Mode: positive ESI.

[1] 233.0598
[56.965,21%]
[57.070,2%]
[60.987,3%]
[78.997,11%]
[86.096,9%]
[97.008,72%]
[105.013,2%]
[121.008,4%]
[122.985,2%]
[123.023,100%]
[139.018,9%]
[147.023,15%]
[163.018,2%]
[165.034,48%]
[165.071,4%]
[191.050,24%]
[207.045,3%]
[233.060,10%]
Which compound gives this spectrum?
Mass differences fit C2H2O to 191.050. Low-mass fragments fit 86.096 C5H12N+. It comes off at 119 s.

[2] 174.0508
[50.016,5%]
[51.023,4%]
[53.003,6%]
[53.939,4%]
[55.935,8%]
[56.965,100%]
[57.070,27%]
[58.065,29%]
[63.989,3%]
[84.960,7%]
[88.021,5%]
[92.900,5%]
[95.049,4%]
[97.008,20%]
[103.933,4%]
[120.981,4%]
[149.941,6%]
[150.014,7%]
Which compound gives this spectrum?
No confident match or formula. It comes off at 211 s.

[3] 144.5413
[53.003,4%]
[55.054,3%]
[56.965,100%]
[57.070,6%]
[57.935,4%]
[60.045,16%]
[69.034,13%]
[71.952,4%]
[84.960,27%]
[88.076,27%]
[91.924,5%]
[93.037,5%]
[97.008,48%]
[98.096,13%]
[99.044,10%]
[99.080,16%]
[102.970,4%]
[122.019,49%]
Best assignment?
No annotation. It comes off at 119 s.

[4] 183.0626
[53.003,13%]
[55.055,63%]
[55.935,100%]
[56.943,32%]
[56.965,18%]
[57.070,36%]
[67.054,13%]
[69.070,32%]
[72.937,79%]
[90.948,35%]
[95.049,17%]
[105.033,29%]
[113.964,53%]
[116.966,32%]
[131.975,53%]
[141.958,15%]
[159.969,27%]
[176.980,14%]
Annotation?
Composition C7H12NaO4+; not identified further. Much of the strong signal is not assigned to this ion. It comes off at 248 s.

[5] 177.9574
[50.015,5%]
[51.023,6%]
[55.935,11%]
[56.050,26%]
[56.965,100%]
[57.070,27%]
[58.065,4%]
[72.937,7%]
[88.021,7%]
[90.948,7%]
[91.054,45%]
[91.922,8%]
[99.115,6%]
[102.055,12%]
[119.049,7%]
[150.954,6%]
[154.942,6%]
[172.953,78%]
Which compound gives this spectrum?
Likely inorganic or metal-containing ion. It comes off at 145 s.

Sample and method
Sample origin: Homo sapiens
Acquired on: Q Exactive
Study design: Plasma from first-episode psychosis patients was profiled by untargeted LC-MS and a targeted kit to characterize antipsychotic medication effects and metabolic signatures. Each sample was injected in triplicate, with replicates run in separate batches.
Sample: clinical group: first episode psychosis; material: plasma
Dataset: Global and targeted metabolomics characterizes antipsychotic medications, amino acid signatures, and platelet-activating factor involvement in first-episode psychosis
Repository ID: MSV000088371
